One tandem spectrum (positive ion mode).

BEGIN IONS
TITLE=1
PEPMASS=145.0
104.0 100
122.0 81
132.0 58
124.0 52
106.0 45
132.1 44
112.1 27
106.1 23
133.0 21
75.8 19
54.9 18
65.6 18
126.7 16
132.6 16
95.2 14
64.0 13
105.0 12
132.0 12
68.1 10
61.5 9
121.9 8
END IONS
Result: Likely inorganic or metal-containing ion. A better scan would help confirm this. Estimated probability 0.57. Retention 12.3 min.

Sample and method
Source given for the study: Bryozoan and Tunicates
Mass spectrometer: maXis
Study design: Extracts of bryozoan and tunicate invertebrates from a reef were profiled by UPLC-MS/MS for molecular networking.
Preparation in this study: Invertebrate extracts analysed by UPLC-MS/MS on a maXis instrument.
Method: UPLC-MS/MS, maXis
Material: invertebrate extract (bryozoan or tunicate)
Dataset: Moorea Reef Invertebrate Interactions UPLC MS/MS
Tags: SILAC, Yeast
